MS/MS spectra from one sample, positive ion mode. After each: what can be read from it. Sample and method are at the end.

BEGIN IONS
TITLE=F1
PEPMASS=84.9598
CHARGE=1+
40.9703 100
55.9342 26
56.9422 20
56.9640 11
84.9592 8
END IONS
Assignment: Likely inorganic or metal-containing ion. (p = 0.80).

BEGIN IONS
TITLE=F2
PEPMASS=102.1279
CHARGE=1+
41.0387 11 C3H5+ (C3H11N lost)
44.0499 16 C2H6N+ (C4H10 lost)
46.0657 54 C2H8N+ (C4H8 lost)
58.0654 100 C3H8N+ (C3H8 lost)
72.0805 22 C4H10N+ (C2H6 lost)
72.9376 4
73.9381 5
74.0965 62 C4H12N+ (C2H4 lost)
102.1277 43 C6H16N+ (precursor)
END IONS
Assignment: [M+H]+ of C6H15N, probably Triethylamine, CCN(CC)CC. Class: Organonitrogen compounds. (p = 0.80).
Ranked candidates for C6H15N [M+H]+: Triethylamine, CCN(CC)CC (80%) | not listed (20%)

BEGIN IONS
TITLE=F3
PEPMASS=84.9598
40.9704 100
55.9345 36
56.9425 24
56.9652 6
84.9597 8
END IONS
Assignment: Likely inorganic or metal-containing ion. (p = 0.80).

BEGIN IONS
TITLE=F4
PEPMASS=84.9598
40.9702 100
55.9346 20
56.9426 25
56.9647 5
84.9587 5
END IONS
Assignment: Likely inorganic or metal-containing ion. (p = 0.80).

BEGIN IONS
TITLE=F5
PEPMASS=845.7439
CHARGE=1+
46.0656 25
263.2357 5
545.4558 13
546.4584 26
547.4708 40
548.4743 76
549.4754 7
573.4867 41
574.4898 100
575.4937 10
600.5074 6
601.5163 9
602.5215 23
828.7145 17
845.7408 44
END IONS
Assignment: Precursor loses NH3 to 828.7145. Low-mass fragments fit 46.0656 C2H8N+.

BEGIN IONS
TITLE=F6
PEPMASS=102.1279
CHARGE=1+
41.0387 7 C3H5+ (C3H11N lost)
44.0497 13 C2H6N+ (C4H10 lost)
46.0653 33 C2H8N+ (C4H8 lost)
58.0653 100 C3H8N+ (C3H8 lost)
72.0809 15 C4H10N+ (C2H6 lost)
73.9356 5
74.0963 43 C4H12N+ (C2H4 lost)
102.1281 32 C6H16N+ (precursor)
END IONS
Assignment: [M+H]+ of C6H15N, probably Triethylamine, CCN(CC)CC. Class: Organonitrogen compounds. (p = 0.80).
Ranked candidates for C6H15N [M+H]+: Triethylamine, CCN(CC)CC (80%) | not listed (20%)

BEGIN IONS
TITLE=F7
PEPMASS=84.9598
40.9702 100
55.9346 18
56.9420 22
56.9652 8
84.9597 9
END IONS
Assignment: Likely inorganic or metal-containing ion. (p = 0.80).

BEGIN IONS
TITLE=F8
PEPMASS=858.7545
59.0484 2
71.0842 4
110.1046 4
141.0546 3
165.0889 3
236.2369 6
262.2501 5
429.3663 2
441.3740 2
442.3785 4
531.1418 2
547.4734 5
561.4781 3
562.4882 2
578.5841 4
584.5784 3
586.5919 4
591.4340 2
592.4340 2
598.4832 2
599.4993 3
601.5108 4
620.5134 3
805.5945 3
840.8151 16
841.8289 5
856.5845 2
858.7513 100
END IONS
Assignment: Ion formula probably C54H100NO6+.

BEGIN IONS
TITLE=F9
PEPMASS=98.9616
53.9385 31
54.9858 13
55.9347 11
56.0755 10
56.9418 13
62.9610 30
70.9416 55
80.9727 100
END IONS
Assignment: Likely inorganic or metal-containing ion. (p = 0.80).

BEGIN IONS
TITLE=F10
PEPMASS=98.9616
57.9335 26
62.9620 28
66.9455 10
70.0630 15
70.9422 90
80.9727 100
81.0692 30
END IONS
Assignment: Likely inorganic or metal-containing ion. (p = 0.80).

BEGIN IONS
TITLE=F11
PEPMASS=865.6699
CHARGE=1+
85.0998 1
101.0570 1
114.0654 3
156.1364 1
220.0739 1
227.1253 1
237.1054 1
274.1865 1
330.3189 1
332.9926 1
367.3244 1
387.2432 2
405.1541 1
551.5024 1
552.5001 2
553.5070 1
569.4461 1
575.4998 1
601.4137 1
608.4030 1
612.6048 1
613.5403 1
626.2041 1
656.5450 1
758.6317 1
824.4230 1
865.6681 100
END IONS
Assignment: The ion is C53H94KO6+. Another ion of the same compound would help confirm this.

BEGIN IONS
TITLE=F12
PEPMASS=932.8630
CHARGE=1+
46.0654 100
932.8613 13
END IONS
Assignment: Ion formula probably C59H114NO6+. (p = 0.53).

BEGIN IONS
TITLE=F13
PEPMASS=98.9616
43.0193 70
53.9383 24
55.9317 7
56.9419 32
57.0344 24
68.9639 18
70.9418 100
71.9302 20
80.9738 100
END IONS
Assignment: Likely inorganic or metal-containing ion. (p = 0.80).

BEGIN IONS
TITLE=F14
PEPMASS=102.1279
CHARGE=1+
41.0392 5 C3H5+ (C3H11N lost)
44.0495 7 C2H6N+ (C4H10 lost)
46.0653 38 C2H8N+ (C4H8 lost)
57.0712 7
58.0654 100 C3H8N+ (C3H8 lost)
72.0448 6
72.0801 7 C4H10N+ (C2H6 lost)
73.9328 4
74.0969 43 C4H12N+ (C2H4 lost)
102.1270 36 C6H16N+ (precursor)
END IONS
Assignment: [M+H]+ of C6H15N, probably Triethylamine, CCN(CC)CC. Class: Organonitrogen compounds. (p = 0.80).
Ranked candidates for C6H15N [M+H]+: Triethylamine, CCN(CC)CC (80%) | not listed (20%)

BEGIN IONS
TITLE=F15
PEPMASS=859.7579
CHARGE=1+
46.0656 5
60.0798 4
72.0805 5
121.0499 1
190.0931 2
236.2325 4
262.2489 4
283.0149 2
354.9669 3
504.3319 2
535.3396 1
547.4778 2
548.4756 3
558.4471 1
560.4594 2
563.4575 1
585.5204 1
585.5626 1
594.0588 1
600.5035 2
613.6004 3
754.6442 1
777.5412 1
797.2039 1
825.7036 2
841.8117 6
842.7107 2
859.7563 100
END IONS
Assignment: Ion formula probably C54H100NO6+. The selected precursor is its M+1 isotope peak.

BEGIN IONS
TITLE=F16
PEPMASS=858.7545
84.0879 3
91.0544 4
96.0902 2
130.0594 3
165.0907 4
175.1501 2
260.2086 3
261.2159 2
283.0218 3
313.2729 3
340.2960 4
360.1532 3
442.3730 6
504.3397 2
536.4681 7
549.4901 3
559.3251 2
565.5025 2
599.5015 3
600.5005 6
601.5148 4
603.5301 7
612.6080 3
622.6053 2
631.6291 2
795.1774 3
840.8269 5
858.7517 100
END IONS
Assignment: Ion formula probably C54H100NO6+.

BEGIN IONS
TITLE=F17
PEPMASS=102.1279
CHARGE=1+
44.0498 10 C2H6N+ (C4H10 lost)
46.0657 28 C2H8N+ (C4H8 lost)
58.0655 100 C3H8N+ (C3H8 lost)
72.0806 12 C4H10N+ (C2H6 lost)
74.0965 27 C4H12N+ (C2H4 lost)
102.1282 34 C6H16N+ (precursor)
END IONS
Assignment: [M+H]+ of C6H15N, probably Triethylamine, CCN(CC)CC. Class: Organonitrogen compounds. (p = 0.80).
Ranked candidates for C6H15N [M+H]+: Triethylamine, CCN(CC)CC (80%) | not listed (20%)

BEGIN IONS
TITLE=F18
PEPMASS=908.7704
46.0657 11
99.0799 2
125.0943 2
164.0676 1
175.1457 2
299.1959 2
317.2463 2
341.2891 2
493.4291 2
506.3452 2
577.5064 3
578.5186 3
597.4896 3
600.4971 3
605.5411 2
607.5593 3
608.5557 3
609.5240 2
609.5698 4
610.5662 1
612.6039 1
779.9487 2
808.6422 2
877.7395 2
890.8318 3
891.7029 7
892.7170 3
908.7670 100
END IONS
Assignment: Ion formula probably C58H102NO6+.

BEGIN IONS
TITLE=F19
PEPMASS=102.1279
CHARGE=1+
41.0386 23 C3H5+ (C3H11N lost)
44.0498 21 C2H6N+ (C4H10 lost)
46.0654 55 C2H8N+ (C4H8 lost)
55.9573 4
57.0700 15 C4H9+ (C2H7N lost)
58.0656 100 C3H8N+ (C3H8 lost)
72.0810 28 C4H10N+ (C2H6 lost)
74.0961 41 C4H12N+ (C2H4 lost)
87.0675 7
102.1275 32 C6H16N+ (precursor)
END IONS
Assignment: [M+H]+ of C6H15N, probably Triethylamine, CCN(CC)CC. Class: Organonitrogen compounds. (p = 0.80).
Ranked candidates for C6H15N [M+H]+: Triethylamine, CCN(CC)CC (80%) | not listed (20%)

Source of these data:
Sample origin: Homo sapiens
MS platform: 6545 Q-TOF LC/MS
Dose: 40 uL injection
Title: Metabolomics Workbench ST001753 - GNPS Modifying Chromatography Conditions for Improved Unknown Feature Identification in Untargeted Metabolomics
Tags: GNPS
